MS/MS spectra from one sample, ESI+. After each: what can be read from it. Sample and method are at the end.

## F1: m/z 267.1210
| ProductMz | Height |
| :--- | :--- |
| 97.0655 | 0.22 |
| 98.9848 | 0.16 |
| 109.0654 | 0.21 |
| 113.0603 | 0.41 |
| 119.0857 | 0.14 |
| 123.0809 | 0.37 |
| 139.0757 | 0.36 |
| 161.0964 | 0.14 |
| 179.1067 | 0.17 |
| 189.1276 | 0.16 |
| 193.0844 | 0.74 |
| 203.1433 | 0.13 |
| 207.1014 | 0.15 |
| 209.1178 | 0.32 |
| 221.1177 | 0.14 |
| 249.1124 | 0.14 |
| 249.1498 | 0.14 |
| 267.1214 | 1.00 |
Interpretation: Neutral losses: C2H4O2 to 207.1014. Main product ions: 193.0844 C9H14NaO3+, 139.0757 C8H11O2+, 123.0809 C8H11O+, 113.0603 C6H9O2+. Tentative composition C12H20NaO5+. RT 11.8 min.

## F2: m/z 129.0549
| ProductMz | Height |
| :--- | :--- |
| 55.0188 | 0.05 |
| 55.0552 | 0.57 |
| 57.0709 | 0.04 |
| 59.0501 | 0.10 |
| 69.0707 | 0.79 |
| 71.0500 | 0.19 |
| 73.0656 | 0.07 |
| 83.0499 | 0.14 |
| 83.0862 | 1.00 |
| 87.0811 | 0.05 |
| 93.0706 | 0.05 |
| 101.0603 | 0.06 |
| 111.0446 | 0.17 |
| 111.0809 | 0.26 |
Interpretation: Neutral losses: H2O to 111.0446, CH2O2 to 83.0499, C2H2O3 to 55.0552. Assigned ions: 111.0446 C6H7O2+, 71.0500 C4H7O+, 55.0552 C4H7+. The ion is C6H9O3+. RT 11.8 min.

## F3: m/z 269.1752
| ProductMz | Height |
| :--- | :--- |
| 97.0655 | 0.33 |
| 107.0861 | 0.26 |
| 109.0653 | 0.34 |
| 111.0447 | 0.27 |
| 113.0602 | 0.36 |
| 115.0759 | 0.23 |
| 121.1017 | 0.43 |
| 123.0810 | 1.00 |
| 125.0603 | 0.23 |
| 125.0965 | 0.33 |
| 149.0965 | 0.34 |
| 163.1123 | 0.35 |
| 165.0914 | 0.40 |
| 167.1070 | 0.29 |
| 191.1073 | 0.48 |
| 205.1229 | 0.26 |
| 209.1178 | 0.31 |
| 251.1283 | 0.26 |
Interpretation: Fragments: 191.1073 C12H15O2+, 165.0914 C10H13O2+, 163.1123 C11H15O+, 123.0810 C8H11O+, 121.1017 C9H13+, 113.0602 C6H9O2+. C15H25O4+; most likely C15H24O4 as [M+H]+. No structure assigned. RT 11.8 min.

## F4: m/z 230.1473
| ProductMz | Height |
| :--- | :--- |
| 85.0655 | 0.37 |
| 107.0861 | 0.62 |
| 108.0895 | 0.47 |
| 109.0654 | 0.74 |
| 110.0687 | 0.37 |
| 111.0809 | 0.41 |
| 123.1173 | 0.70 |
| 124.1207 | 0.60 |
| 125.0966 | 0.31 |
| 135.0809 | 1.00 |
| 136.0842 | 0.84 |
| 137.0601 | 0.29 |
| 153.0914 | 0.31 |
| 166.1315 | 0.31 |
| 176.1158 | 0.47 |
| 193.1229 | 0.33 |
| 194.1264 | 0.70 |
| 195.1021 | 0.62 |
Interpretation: Neutral losses: 2 H2O to 194.1264, 3 H2O to 176.1158, CH2O2 + H2O to 166.1315. C12H21O4+; most likely C12H20O4 as [M+H]+. No structure assigned. The selected precursor is its M+1 isotope peak. RT 11.8 min.

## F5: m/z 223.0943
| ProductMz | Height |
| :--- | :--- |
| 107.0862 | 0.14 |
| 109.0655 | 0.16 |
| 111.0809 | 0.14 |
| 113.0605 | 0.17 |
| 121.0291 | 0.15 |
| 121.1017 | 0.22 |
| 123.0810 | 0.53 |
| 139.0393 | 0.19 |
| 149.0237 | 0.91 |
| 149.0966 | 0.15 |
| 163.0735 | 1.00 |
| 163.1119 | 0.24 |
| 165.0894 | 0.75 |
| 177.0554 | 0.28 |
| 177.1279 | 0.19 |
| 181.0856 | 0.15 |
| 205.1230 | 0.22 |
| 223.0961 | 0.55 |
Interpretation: Neutral losses: C2H4O2 to 163.0735. Fragments: 165.0894 C8H14NaO2+, 163.0735 C8H12NaO2+, 123.0810 C8H11O+. Tentative composition C10H16NaO4+. RT 11.8 min.

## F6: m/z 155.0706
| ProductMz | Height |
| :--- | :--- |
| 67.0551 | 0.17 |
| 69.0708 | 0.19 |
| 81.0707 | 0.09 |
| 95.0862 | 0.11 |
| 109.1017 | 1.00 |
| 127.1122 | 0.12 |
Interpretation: Neutral losses: C3H2O3 to 69.0708. Fragments: 69.0708 C5H9+, 67.0551 C5H7+. C8H11O3+; most likely C8H10O3 as [M+H]+. No structure assigned. Some main peaks are unassigned, so the spectrum may be mixed. RT 11.9 min.

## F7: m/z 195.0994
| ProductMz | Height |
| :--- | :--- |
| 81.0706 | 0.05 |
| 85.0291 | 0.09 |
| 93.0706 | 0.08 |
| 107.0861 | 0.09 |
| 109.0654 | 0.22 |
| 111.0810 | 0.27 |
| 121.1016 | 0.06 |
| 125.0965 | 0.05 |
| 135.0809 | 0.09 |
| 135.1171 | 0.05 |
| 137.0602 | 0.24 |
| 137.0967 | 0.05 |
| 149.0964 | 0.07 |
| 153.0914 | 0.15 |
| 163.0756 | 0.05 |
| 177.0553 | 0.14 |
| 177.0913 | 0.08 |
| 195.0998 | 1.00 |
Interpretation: C9H16NaO3+; most likely C9H16O3 as [M+Na]+. No structure assigned. Another ion of the same compound would help confirm this. RT 11.9 min.

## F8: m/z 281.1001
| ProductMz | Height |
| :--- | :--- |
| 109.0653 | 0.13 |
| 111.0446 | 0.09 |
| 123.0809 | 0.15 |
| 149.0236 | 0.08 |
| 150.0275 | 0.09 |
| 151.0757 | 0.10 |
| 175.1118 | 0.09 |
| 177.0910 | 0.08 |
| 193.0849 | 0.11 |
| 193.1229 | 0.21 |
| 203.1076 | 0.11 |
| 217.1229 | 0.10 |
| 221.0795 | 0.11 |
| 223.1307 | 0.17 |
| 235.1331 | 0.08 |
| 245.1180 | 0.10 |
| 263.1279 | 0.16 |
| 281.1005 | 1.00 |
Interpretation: Neutral losses: C2H4O2 to 221.0795. Main product ions: 123.0809 C8H11O+, 109.0653 C7H9O+. C12H18NaO6+; most likely C12H18O6 as [M+Na]+. No structure assigned. RT 11.9 min.

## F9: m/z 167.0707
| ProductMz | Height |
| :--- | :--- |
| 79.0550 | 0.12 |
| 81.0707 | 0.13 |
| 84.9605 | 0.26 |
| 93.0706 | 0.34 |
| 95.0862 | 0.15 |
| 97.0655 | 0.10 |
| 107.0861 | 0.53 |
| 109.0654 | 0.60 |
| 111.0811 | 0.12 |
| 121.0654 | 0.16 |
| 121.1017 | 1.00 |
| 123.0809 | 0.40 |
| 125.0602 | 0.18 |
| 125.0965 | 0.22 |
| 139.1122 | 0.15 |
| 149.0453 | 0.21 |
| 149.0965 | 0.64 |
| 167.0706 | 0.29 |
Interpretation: Neutral losses: C2H2O to 125.0602, CO2 to 123.0809, CH2O2 to 121.0654, C2H2O3 to 93.0706. Main product ions: 123.0809 C8H11O+, 109.0654 C7H9O+, 93.0706 C7H9+. C9H11O3+; most likely C9H10O3 as [M+H]+. No structure assigned. RT 11.9 min.
Possible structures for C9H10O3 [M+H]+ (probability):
- 3-phenyllactic acid, O=C(O)C(O)Cc1ccccc1 (0.05)
- COC(C(=O)O)c1ccccc1 (0.05)
- not listed (0.90)

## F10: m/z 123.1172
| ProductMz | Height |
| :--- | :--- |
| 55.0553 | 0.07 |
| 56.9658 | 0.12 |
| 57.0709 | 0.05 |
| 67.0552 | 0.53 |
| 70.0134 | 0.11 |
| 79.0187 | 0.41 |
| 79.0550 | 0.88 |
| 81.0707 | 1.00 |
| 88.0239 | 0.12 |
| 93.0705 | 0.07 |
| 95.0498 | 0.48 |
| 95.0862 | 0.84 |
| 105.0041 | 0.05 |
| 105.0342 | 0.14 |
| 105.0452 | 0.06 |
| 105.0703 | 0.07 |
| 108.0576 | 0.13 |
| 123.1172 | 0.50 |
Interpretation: Neutral losses: C2H4 to 95.0862, C3H6 to 81.0707, C4H8 to 67.0552. The ion is C9H15+. This scan alone may not settle the call. RT 11.9 min.

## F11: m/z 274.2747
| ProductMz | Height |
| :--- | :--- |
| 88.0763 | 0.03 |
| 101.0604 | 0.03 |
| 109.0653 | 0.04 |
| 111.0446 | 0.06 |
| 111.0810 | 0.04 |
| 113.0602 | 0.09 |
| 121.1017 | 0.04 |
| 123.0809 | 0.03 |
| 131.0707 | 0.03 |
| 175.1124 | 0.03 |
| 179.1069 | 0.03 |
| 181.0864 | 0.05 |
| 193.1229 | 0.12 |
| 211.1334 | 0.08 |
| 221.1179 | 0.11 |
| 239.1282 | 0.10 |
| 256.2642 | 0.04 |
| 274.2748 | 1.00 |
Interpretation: Neutral losses: H2O to 256.2642. Assigned ions: 256.2642 C16H34NO+, 121.1017 C9H13+, 111.0810 C7H11O+, 101.0604 C5H9O2+. Tentative composition C16H36NO2+. RT 11.9 min.

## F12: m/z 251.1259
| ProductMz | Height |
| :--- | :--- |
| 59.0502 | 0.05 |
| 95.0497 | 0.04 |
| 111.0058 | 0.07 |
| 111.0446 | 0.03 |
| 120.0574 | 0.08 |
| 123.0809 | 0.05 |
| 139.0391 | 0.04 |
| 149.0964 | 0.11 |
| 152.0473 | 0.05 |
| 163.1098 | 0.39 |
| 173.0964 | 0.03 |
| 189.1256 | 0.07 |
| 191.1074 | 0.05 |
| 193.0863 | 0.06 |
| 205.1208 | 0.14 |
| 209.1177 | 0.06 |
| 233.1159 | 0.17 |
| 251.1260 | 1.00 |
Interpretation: Neutral losses: H2O to 233.1159, CH2O2 to 205.1208. Fragments: 233.1159 C12H18NaO3+, 163.1098 C9H16NaO+. C12H20NaO4+; most likely C12H20O4 as [M+Na]+. No structure assigned. RT 11.9 min.

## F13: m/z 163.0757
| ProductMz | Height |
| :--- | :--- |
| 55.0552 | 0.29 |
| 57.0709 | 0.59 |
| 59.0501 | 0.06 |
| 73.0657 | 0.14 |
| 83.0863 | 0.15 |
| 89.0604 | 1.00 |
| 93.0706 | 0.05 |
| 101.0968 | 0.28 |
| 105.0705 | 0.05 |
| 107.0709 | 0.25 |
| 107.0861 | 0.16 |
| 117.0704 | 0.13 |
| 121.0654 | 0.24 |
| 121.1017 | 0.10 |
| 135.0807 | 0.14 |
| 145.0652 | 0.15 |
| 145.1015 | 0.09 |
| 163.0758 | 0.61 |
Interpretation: Neutral losses: H2O to 145.0652, CO to 135.0807, C2H2O to 121.0654, CH2O2 to 117.0704. Main product ions: 145.0652 C10H9O+, 121.0654 C8H9O+, 107.0861 C8H11+, 55.0552 C4H7+. The ion is C10H11O2+. RT 12.0 min.

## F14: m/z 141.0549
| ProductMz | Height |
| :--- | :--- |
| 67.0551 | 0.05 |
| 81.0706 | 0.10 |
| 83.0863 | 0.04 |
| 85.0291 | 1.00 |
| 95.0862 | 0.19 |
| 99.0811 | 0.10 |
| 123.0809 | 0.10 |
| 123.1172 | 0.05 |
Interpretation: Main product ions: 85.0291 C4H5O2+, 67.0551 C5H7+. C7H9O3+; most likely C7H8O3 as [M+H]+. No structure assigned. RT 12.0 min.

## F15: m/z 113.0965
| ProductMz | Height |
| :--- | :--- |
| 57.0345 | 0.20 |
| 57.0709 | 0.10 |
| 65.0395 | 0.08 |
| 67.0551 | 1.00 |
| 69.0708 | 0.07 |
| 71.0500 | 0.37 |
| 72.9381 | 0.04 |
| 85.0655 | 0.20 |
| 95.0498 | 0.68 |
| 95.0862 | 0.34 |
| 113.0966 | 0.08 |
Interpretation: Neutral losses: H2O to 95.0862, C2H4 to 85.0655, C3H6 to 71.0500, C2H6O to 67.0551. Peaks explained: 95.0862 C7H11+, 85.0655 C5H9O+, 71.0500 C4H7O+, 67.0551 C5H7+, 57.0709 C4H9+, 57.0345 C3H5O+. C7H13O+; most likely C7H12O as [M+H]+. No structure assigned. RT 12.0 min.
Possible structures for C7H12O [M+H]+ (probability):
- 4-Heptenal, CCC=CCCC=O (0.08)
- 1-Hepten-3-one, C=CC(=O)CCCC (0.04)
- 3-ethylpenta-1,4-dien-3-ol, C=CC(O)(C=C)CC (0.04)
- 1,6-Heptadien-4-ol, C=CCC(O)CC=C (0.03)
- not listed (0.81)

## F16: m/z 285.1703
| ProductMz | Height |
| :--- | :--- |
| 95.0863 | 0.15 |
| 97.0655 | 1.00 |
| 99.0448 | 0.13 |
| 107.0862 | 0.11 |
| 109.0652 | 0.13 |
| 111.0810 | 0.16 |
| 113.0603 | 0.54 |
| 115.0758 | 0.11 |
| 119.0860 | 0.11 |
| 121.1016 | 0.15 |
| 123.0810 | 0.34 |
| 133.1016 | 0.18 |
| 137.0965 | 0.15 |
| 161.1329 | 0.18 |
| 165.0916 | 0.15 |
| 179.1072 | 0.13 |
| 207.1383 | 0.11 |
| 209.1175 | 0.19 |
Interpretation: Main product ions: 209.1175 C12H17O3+, 161.1329 C12H17+, 133.1016 C10H13+, 123.0810 C8H11O+, 113.0603 C6H9O2+, 97.0655 C6H9O+. C15H25O5+; most likely C15H24O5 as [M+H]+. No structure assigned. RT 12.0 min.

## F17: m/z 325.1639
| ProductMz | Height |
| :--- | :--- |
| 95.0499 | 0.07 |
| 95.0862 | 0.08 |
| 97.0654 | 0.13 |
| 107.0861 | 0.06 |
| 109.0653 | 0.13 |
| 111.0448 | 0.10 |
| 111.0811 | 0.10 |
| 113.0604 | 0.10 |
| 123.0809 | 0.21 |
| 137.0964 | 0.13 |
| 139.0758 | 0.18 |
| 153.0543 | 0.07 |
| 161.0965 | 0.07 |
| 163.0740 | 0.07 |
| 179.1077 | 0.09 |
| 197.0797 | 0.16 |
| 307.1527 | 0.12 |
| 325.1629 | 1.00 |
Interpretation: Tentative composition C15H26NaO6+. Another ion of the same compound would help confirm this. RT 12.0 min.

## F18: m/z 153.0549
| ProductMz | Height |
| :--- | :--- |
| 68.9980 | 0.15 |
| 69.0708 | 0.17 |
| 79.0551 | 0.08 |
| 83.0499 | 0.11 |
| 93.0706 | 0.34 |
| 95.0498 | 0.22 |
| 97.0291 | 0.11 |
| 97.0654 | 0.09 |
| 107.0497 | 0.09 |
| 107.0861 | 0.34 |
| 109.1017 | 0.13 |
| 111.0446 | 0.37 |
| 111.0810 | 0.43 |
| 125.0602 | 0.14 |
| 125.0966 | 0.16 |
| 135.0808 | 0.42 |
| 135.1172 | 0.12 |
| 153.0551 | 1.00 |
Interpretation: Neutral losses: CO to 125.0602, C2H2O to 111.0446, CH2O2 to 107.0497, C2H2O3 to 79.0551. Fragment formulas: 111.0446 C6H7O2+, 95.0498 C6H7O+, 69.0708 C5H9+, 68.9980 C3HO2+. The ion is C8H9O3+. RT 12.0 min.

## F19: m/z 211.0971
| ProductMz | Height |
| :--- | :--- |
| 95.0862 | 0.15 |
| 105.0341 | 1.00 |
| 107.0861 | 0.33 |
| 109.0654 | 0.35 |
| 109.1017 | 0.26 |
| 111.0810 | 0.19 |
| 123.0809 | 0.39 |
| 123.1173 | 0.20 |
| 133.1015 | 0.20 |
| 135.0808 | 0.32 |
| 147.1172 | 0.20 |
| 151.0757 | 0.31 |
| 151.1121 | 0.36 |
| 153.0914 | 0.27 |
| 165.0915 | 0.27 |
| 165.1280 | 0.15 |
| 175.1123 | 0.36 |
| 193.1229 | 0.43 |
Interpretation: Neutral losses: CH2O2 to 165.0915, C2H4O2 to 151.0757. Fragment formulas: 123.0809 C8H11O+, 109.0654 C7H9O+, 105.0341 C7H5O+. C11H15O4+; most likely C11H14O4 as [M+H]+. No structure assigned. RT 12.0 min.

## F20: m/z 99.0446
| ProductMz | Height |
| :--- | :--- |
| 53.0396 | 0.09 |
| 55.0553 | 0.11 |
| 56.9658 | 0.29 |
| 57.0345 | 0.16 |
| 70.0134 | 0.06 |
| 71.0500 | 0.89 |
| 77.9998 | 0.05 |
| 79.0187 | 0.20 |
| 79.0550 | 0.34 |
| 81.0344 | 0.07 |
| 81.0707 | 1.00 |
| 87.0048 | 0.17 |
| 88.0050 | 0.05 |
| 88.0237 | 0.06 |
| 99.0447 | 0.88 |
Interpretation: Neutral losses: CO to 71.0500, C2H2O to 57.0345, CO2 to 55.0553. Peaks explained: 71.0500 C4H7O+, 57.0345 C3H5O+. Tentative composition C5H7O2+. RT 12.0 min.

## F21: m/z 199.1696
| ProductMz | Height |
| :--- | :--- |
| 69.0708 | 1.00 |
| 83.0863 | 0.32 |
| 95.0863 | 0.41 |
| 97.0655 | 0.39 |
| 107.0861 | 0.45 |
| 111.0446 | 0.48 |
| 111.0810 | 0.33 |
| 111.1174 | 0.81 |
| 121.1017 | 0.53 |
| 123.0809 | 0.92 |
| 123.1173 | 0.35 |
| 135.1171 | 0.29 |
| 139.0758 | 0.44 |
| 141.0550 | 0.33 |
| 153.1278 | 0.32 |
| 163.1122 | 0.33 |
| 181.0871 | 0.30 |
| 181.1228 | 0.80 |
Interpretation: Neutral losses: C2H6O to 153.1278. Assigned ions: 121.1017 C9H13+, 111.1174 C8H15+, 107.0861 C8H11+, 69.0708 C5H9+. Tentatively 5-Dodecanolide, CCCCCCCC1CCCC(=O)O1 or a related isomer (C12H22O2, [M+H]+). RT 12.0 min.

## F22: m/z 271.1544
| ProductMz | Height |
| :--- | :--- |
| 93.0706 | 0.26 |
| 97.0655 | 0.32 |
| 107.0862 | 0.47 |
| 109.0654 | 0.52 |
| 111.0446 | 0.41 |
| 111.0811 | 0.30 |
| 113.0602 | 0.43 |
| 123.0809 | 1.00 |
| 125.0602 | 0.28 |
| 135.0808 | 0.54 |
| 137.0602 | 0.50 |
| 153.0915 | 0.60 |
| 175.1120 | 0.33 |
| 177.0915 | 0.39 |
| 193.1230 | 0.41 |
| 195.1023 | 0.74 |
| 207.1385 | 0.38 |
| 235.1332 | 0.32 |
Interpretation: Neutral losses: 2 H2O to 235.1332, CH2O2 + H2O to 207.1385. Fragments: 195.1023 C11H15O3+, 153.0915 C9H13O2+, 137.0602 C8H9O2+, 135.0808 C9H11O+, 123.0809 C8H11O+, 109.0654 C7H9O+. C14H23O5+; most likely C14H22O5 as [M+H]+. No structure assigned. RT 12.0 min.

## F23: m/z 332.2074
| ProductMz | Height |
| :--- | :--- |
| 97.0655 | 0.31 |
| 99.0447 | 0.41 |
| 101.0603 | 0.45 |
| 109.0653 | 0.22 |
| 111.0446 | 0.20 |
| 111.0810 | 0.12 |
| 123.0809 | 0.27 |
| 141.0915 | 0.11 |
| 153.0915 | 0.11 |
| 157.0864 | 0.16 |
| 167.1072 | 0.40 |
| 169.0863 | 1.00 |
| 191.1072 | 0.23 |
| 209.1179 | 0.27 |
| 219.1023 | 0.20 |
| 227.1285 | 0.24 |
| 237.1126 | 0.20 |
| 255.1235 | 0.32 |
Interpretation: C16H30NO6+; most likely C16H26O6 as [M+NH4]+. No structure assigned. This scan alone may not settle the call. RT 12.1 min.

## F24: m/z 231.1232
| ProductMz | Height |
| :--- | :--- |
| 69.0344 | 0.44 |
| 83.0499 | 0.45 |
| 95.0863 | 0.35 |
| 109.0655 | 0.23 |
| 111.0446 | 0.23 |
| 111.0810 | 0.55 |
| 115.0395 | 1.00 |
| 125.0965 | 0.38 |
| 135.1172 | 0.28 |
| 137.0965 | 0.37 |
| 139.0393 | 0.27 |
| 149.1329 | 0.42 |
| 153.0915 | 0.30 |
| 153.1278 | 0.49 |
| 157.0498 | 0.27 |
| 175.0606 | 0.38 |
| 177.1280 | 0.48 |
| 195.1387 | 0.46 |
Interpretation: Neutral losses: C4H8 to 175.0606. Tentative composition C11H19O5+. This scan alone may not settle the call. RT 12.1 min.

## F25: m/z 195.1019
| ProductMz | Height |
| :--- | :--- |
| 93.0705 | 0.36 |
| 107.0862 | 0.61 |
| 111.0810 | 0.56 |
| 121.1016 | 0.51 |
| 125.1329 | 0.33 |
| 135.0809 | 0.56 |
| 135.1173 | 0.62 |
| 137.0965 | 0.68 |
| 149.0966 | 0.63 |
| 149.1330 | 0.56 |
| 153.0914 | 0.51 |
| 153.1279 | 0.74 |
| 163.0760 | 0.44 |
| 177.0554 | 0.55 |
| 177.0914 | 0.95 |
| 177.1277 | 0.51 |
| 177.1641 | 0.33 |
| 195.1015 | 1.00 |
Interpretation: Neutral losses: H2O to 177.0914, C2H2O to 153.0914, CH2O2 to 149.0966, C2H4O2 to 135.0809. Fragment formulas: 177.0914 C11H13O2+, 137.0965 C9H13O+. C11H15O3+; most likely C11H14O3 as [M+H]+. No structure assigned. RT 12.1 min.

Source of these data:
Source given for the study: C57BL/6
Instrument: Q-Exactive
Study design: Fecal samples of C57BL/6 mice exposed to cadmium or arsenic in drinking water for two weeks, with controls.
Method: nanoLC Q-Exactive positive DDA
Dataset: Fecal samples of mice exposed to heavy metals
